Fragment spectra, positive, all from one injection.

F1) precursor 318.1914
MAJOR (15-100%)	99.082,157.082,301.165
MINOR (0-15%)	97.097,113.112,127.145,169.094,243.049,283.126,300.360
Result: C15H28NO6+; most likely C15H24O6 as [M+NH4]+. No structure assigned. A better scan would help confirm this. Eluted at 66 s.
Annotated peaks: 301.165: C15H25O6+ (NH3 lost)

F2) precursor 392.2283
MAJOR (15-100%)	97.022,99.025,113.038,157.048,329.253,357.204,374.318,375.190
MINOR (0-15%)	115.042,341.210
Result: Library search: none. No confident formula. Fragments with one fitting formula: 113.038 C9H5+. Eluted at 67 s.

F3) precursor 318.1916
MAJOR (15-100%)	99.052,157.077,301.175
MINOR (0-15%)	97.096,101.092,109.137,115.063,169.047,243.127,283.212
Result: Composition C15H28NO6+; not identified further. A better scan would help confirm this. Much of the strong signal is not assigned to this ion. Eluted at 87 s.

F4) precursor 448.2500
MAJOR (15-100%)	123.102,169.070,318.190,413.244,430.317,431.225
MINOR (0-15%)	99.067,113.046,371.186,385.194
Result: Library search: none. No confident formula. Precursor loses NH3 to 431.225. Fragments with one fitting formula: 99.067 C3H7N4+. Eluted at 89 s.

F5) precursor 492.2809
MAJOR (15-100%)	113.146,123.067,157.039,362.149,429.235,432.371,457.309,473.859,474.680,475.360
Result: Tentative composition C23H42NO10+. A better scan would help confirm this. Much of the strong signal is not assigned to this ion. Eluted at 93 s.

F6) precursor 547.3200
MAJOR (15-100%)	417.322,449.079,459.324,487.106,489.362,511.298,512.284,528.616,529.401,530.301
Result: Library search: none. No confident formula. Precursor loses H2O + NH3 to 512.284, 2 H2O to 511.298. Eluted at 94 s.

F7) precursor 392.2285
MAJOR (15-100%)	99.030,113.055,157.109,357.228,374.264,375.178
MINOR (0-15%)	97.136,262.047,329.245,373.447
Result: Tentative composition C19H30N5O4+. A better scan would help confirm this. Much of the strong signal is not assigned to this ion. Eluted at 113 s.

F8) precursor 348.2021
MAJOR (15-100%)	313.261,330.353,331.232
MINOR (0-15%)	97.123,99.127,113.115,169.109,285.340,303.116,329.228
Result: Tentative composition C16H30NO7+. A better scan would help confirm this. Much of the strong signal is not assigned to this ion. Eluted at 115 s.

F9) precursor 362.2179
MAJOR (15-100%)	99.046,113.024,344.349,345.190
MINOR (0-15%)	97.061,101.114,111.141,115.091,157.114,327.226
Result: C17H32NO7+; most likely C17H28O7 as [M+NH4]+. No structure assigned. A better scan would help confirm this. Eluted at 119 s.
Annotated peaks: 345.190: C17H29O7+ (NH3 lost) | 113.024: C5H5O3+

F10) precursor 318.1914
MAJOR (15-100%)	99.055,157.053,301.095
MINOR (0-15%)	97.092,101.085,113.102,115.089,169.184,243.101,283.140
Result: Composition C15H28NO6+; not identified further. A better scan would help confirm this. Much of the strong signal is not assigned to this ion. Eluted at 120 s.

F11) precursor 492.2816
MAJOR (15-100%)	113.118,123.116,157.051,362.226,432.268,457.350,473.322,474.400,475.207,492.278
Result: Tentative composition C23H42NO10+. A better scan would help confirm this. Much of the strong signal is not assigned to this ion. Eluted at 124 s.

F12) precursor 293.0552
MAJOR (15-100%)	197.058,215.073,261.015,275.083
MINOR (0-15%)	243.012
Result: Reads as inorganic or metal-containing ion. A better scan would help confirm this. Eluted at 145 s.

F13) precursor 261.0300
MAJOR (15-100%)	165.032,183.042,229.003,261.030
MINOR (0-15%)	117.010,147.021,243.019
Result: Reads as metal adduct ion. Eluted at 146 s.

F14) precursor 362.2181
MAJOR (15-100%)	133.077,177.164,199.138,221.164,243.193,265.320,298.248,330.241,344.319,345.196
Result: Composition C17H32NO7+; not identified further. A better scan would help confirm this. Much of the strong signal is not assigned to this ion. Eluted at 149 s.

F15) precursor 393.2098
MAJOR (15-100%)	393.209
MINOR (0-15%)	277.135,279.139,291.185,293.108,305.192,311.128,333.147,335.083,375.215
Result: Tentative composition C16H34NaO9+. This ion alone may not settle the call. Eluted at 158 s.

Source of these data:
Sample origin: Homo sapiens
MS platform: LTQ Velos ETD
Sample: method: LC-MS/MS lipidomics, positive mode; material: blood plasma
Title: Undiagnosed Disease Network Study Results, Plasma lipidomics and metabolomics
